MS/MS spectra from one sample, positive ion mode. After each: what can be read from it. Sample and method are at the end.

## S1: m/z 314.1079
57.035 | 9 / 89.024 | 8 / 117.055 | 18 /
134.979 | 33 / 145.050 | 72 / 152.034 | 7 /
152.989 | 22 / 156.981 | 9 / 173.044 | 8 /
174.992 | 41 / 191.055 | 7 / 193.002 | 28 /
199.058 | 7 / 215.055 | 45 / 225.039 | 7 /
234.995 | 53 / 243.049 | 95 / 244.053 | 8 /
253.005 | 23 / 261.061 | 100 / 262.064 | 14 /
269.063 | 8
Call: Ion formula probably C10H20NO10+. This ion alone may not settle the call. Retention time: 108 s.

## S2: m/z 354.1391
57.035 | 25 C3H5O+ / 75.045 | 19 C3H7O2+ / 89.024 | 20 C3H5O3+ /
101.024 | 30 C4H5O3+ / 117.055 | 24 C5H9O3+ / 129.055 | 25 C6H9O3+ /
145.050 | 100 C6H9O4+ / 157.050 | 23 C7H9O4+ / 173.045 | 17 C7H9O5+ /
175.060 | 23 C7H11O5+ / 185.045 | 17 C8H9O5+ / 187.060 | 13 C8H11O5+ /
191.055 | 94 C7H11O6+ / 199.060 | 20 / 203.055 | 39 C8H11O6+ /
245.066 | 26 C10H13O7+ / 255.050 | 13 C11H11O7+ / 273.061 | 27 C11H13O8+ /
301.055 | 28 / 301.092 | 15 C13H17O8+ / 319.066 | 23 /
319.102 | 70 C13H19O9+
Call: Ion formula probably C13H24NO10+. Retention time: 104 s.

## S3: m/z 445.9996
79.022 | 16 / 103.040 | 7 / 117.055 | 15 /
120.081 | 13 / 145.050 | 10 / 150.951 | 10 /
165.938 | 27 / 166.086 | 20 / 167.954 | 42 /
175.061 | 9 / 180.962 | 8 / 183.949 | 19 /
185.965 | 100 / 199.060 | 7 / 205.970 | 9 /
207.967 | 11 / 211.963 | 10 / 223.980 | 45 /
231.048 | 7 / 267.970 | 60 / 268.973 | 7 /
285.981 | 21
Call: Reads as inorganic or metal-containing ion. Retention time: 103 s.

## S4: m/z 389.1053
73.066 | 6 C4H9O+ / 101.061 | 7 C5H9O2+ / 105.038 | 30 /
117.055 | 8 C5H9O3+ / 121.029 | 44 C7H5O2+ / 145.050 | 9 C6H9O4+ /
149.023 | 10 C8H5O3+ / 185.042 | 5 C6H10NaO5+ / 212.092 | 9 /
215.054 | 10 C7H12NaO6+ / 229.068 | 6 C8H14NaO6+ / 231.047 | 9 C7H12NaO7+ /
252.032 | 8 / 257.080 | 11 / 268.028 | 17 /
269.080 | 16 / 271.079 | 5 C10H16NaO7+ / 289.090 | 6 C10H18NaO8+ /
295.061 | 5 / 301.054 | 10 C10H14NaO9+ / 373.111 | 14 /
389.104 | 100 C14H22NaO11+ precursor
Call: Likely formula C14H22O11 ([M+Na]+, ion C14H22NaO11+). This ion alone may not settle the call. Retention time: 116 s.

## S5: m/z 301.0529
101.061 | 4 C5H9O2+ / 111.006 | 9 C3H4NaO3+ / 129.055 | 3 /
139.037 | 2 / 145.050 | 3 C6H9O4+ / 157.011 | 2 /
167.032 | 2 / 173.045 | 2 / 183.048 | 3 /
185.042 | 5 C6H10NaO5+ / 191.056 | 4 C7H11O6+ / 195.027 | 8 C7H8NaO5+ /
209.093 | 3 / 213.037 | 6 C7H10NaO6+ / 231.048 | 69 C7H12NaO7+ /
239.053 | 16 C9H12NaO6+ / 247.081 | 2 / 264.116 | 4 /
265.092 | 5 / 265.118 | 2 / 285.058 | 5 /
301.054 | 100 C10H14NaO9+ precursor
Call: Likely formula C10H14O9 ([M+Na]+, ion C10H14NaO9+). This ion alone may not settle the call. Retention time: 106 s.

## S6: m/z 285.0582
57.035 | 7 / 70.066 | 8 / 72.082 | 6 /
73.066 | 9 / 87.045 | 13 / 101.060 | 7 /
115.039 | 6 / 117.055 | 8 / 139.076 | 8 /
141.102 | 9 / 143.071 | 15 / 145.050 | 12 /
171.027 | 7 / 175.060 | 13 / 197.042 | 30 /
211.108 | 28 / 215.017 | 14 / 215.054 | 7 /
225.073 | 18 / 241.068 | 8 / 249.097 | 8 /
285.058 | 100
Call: Small ions: 117.055 C5H9O3+, 115.039 C5H7O3+, 101.060 C5H9O2+, 87.045 C4H7O2+, 73.066 C4H9O+, 72.082 C4H10N+, 70.066 C4H8N+, 57.035 C3H5O+. Often a marker: 70.066 (proline immonium); isomers are possible. Retention time: 120 s.

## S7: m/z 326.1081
57.035 | 18 C3H5O+ / 75.045 | 25 C3H7O2+ / 89.024 | 29 C3H5O3+ /
101.024 | 43 C4H5O3+ / 103.040 | 19 C4H7O3+ / 105.038 | 14 /
117.055 | 18 C5H9O3+ / 129.055 | 18 C6H9O3+ / 145.050 | 64 C6H9O4+ /
150.951 | 12 / 173.045 | 27 C7H9O5+ / 175.060 | 100 C7H11O5+ /
189.076 | 21 C8H13O5+ / 191.055 | 80 C7H11O6+ / 199.060 | 57 C9H11O5+ /
224.988 | 16 C5H5O10+ / 227.055 | 13 C10H11O6+ / 245.066 | 20 C10H13O7+ /
273.061 | 58 C11H13O8+ / 291.071 | 69 C11H15O9+ / 291.107 | 14 /
292.075 | 11
Call: Likely formula C11H16O10 ([M+NH4]+, ion C11H20NO10+). Retention time: 103 s.

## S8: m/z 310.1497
57.035 | 18 C3H5O+ / 73.066 | 57 C4H9O+ / 75.045 | 25 C3H7O2+ /
85.029 | 19 C4H5O2+ / 101.024 | 44 C4H5O3+ / 101.060 | 79 C5H9O2+ /
103.040 | 22 C4H7O3+ / 117.055 | 13 C5H9O3+ / 129.055 | 25 C6H9O3+ /
131.034 | 30 C5H7O4+ / 145.050 | 64 C6H9O4+ / 147.065 | 12 C6H11O4+ /
175.060 | 52 C7H11O5+ / 183.065 | 17 / 185.045 | 42 /
187.060 | 19 / 203.055 | 54 / 224.089 | 13 /
259.081 | 14 / 275.112 | 100 C12H19O7+ / 276.116 | 16 /
277.128 | 22
Call: Likely formula C12H20O8 ([M+NH4]+, ion C12H24NO8+). Retention time: 119 s.

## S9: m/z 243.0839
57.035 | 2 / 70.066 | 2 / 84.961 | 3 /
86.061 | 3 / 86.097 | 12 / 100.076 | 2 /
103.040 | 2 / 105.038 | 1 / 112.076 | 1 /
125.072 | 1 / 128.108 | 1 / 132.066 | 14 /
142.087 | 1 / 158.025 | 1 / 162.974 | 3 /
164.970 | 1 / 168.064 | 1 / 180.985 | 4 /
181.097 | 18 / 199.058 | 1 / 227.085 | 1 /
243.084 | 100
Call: Small ions: 103.040 C4H7O3+, 57.035 C3H5O+. Retention time: 102 s.

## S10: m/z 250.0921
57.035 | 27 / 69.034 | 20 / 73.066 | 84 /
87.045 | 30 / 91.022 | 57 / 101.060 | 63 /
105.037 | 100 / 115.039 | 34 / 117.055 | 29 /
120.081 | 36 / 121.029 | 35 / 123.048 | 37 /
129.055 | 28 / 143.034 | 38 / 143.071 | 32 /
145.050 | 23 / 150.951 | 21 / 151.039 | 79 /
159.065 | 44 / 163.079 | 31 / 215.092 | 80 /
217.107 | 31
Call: Small ions: 117.055 C5H9O3+, 115.039 C5H7O3+, 101.060 C5H9O2+, 87.045 C4H7O2+, 73.066 C4H9O+, 69.034 C4H5O+, 57.035 C3H5O+. Retention time: 121 s.

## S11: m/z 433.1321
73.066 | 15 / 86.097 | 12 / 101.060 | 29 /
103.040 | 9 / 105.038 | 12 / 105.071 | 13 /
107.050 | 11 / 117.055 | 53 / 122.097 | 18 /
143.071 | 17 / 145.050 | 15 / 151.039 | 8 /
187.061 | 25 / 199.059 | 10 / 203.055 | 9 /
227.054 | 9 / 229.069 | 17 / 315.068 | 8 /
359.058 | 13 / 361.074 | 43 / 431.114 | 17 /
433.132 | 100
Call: Small ions: 122.097 C8H12N+, 117.055 C5H9O3+, 105.071 C8H9+, 103.040 C4H7O3+, 101.060 C5H9O2+, 86.097 C5H12N+, 73.066 C4H9O+. Often a marker: 86.097 (leucine or isoleucine immonium); isomers are possible. Retention time: 120 s.

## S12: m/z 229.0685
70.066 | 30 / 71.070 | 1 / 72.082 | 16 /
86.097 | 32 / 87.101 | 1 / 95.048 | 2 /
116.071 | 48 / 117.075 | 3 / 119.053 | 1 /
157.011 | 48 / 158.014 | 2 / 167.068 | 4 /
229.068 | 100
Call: No confident match or formula. Retention time: 116 s.

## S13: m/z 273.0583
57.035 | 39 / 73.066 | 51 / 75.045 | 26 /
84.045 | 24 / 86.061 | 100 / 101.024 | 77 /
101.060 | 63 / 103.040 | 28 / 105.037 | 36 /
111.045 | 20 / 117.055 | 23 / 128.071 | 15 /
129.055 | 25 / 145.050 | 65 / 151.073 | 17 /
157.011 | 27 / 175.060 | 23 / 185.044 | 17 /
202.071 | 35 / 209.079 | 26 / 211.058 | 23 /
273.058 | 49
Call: Small ions: 117.055 C5H9O3+, 103.040 C4H7O3+, 101.060 C5H9O2+, 101.024 C4H5O3+, 86.061 C4H8NO+, 84.045 C4H6NO+, 75.045 C3H7O2+, 73.066 C4H9O+, 57.035 C3H5O+. Often a marker: 84.045 (glutamate or glutamine fragment); isomers are possible. Retention time: 118 s.

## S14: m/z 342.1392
57.035 | 8 C3H5O+ / 75.045 | 6 C3H7O2+ / 89.024 | 10 C3H5O3+ /
101.060 | 27 C5H9O2+ / 103.040 | 5 C4H7O3+ / 105.037 | 5 /
117.055 | 100 C5H9O3+ / 118.058 | 4 / 129.055 | 7 C6H9O3+ /
145.050 | 24 C6H9O4+ / 173.045 | 15 C7H9O5+ / 183.048 | 5 /
187.061 | 8 C8H11O5+ / 191.055 | 33 C7H11O6+ / 195.000 | 4 /
199.060 | 7 C9H11O5+ / 261.060 | 6 C10H13O8+ / 271.045 | 4 /
289.056 | 18 / 289.092 | 18 C12H17O8+ / 307.067 | 8 /
307.103 | 14 C12H19O9+
Call: Likely formula C12H20O10 ([M+NH4]+, ion C12H24NO10+). Retention time: 103 s.

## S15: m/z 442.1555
79.022 | 40 / 81.034 | 25 C5H5O+ / 90.056 | 61 /
103.040 | 38 C4H7O3+ / 105.038 | 34 / 117.055 | 58 C5H9O3+ /
129.055 | 35 C6H9O3+ / 132.102 | 26 / 145.050 | 100 C6H9O4+ /
165.958 | 26 / 173.046 | 30 C7H9O5+ / 183.970 | 87 /
191.056 | 55 C7H11O6+ / 199.060 | 39 C9H11O5+ / 215.054 | 32 /
217.071 | 58 C9H13O6+ / 221.985 | 46 / 229.069 | 25 /
264.999 | 28 / 265.976 | 50 / 285.978 | 45 /
389.109 | 35 C16H21O11+
Call: Ion formula probably C16H28NO13+. Retention time: 108 s.

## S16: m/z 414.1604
73.066 | 14 C4H9O+ / 75.045 | 13 C3H7O2+ / 89.024 | 24 C3H5O3+ /
117.055 | 20 C5H9O3+ / 120.081 | 13 / 145.050 | 42 C6H9O4+ /
150.951 | 17 / 165.938 | 22 / 166.086 | 15 C9H12NO2+ /
173.045 | 32 C7H9O5+ / 175.061 | 17 C7H11O5+ / 177.975 | 27 C4H2O8+• /
183.949 | 13 / 189.076 | 39 C8H13O5+ / 191.055 | 100 C7H11O6+ /
221.965 | 20 / 261.061 | 32 / 289.056 | 44 /
307.066 | 17 / 343.103 | 26 C15H19O9+ / 361.113 | 35 C15H21O10+ /
379.123 | 45 C15H23O11+
Call: Likely formula C15H24O12 ([M+NH4]+, ion C15H28NO12+). Retention time: 116 s.

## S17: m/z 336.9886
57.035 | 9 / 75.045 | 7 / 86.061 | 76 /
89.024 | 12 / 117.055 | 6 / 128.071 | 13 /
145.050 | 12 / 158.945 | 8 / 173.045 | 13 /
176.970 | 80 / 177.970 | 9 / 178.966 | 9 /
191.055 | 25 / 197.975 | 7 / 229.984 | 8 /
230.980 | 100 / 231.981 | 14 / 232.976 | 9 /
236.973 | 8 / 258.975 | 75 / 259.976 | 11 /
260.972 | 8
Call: Reads as inorganic or metal-containing ion. Retention time: 104 s.

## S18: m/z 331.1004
57.035 | 7 C3H5O+ / 73.066 | 10 C4H9O+ / 101.060 | 6 C5H9O2+ /
105.038 | 20 / 105.071 | 9 C8H9+ / 122.097 | 12 /
129.055 | 7 C6H9O3+ / 145.050 | 16 C6H9O4+ / 152.952 | 13 /
153.949 | 11 / 154.947 | 7 / 171.960 | 9 /
215.053 | 22 C7H12NaO6+ / 243.048 | 25 C8H12NaO7+ / 257.063 | 8 C9H14NaO7+ /
259.079 | 13 C9H16NaO7+ / 261.039 | 7 / 269.099 | 15 C11H18NaO6+ /
312.106 | 10 / 313.090 | 12 C12H18NaO8+ / 315.105 | 25 /
331.100 | 100 C12H20NaO9+ precursor
Call: Likely formula C12H20O9 ([M+Na]+, ion C12H20NaO9+). This ion alone may not settle the call. Retention time: 119 s.

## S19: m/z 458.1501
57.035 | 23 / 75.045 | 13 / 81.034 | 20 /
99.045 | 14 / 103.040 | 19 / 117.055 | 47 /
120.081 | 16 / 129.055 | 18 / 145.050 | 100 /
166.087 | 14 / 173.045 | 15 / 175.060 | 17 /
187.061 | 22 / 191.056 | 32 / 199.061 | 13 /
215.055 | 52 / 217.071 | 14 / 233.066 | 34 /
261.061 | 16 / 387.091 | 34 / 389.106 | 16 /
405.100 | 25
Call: Small ions: 129.055 C6H9O3+, 120.081 C8H10N+, 117.055 C5H9O3+, 103.040 C4H7O3+, 81.034 C5H5O+, 75.045 C3H7O2+, 57.035 C3H5O+. Often a marker: 120.081 (phenylalanine immonium); isomers are possible. Formula candidates: C20H28NO9S+ 0.10. Retention time: 111 s.

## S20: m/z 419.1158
86.061 | 6 / 103.040 | 5 C4H7O3+ / 117.055 | 5 C5H9O3+ /
145.050 | 7 C6H9O4+ / 150.951 | 8 / 157.011 | 10 C4H6NaO5+ /
165.938 | 12 / 167.954 | 16 / 183.949 | 9 /
185.043 | 11 C6H10NaO5+ / 185.965 | 27 / 223.980 | 20 C5H4O10+• /
231.047 | 6 C7H12NaO7+ / 232.996 | 13 / 245.065 | 5 C8H14NaO7+ /
267.970 | 6 / 329.085 | 8 C12H18NaO9+ / 331.102 | 7 /
401.107 | 9 C15H22NaO11+ / 403.126 | 6 / 417.098 | 6 /
419.115 | 100 C15H24NaO12+ precursor
Call: Ion formula probably C15H24NaO12+. This ion alone may not settle the call. Retention time: 103 s.

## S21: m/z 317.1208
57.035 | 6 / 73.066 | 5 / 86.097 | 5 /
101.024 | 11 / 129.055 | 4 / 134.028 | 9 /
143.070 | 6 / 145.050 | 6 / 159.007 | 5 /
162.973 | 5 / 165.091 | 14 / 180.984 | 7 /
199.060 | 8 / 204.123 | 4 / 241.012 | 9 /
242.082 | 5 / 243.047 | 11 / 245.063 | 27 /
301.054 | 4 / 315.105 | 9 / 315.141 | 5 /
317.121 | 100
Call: Small ions: 101.024 C4H5O3+, 86.097 C5H12N+, 73.066 C4H9O+, 57.035 C3H5O+. Often a marker: 86.097 (leucine or isoleucine immonium); isomers are possible. Retention time: 121 s.

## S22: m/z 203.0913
57.035 | 4 C3H5O+ / 69.034 | 3 / 73.066 | 83 C4H9O+ /
74.025 | 3 / 74.069 | 4 / 81.071 | 3 /
83.050 | 3 / 85.029 | 100 C4H5O2+ / 86.032 | 4 /
86.061 | 18 / 98.097 | 15 / 101.024 | 7 C4H5O3+ /
101.060 | 6 C5H9O2+ / 103.040 | 16 C4H7O3+ / 111.044 | 6 C6H7O2+ /
113.024 | 5 C5H5O3+ / 128.071 | 9 / 129.055 | 11 C6H9O3+ /
131.034 | 21 C5H7O4+ / 144.102 | 8 / 185.081 | 11 C9H13O4+ /
203.092 | 33 C9H15O5+ precursor
Call: Ion formula probably C9H15O5+. This spectrum alone may not be enough to confirm it. Retention time: 120 s.

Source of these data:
Organism or sample type: Fusarium fujikuroi
Acquired on: Q Exactive
Medium: high-nitrogen ICI medium (60 mM NH4NO3)
Material: culture extract
Treatment: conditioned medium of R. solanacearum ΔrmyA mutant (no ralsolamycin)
Title: Fusarium
Tags: Co-Culture 10% ICI 100% ICI
Repository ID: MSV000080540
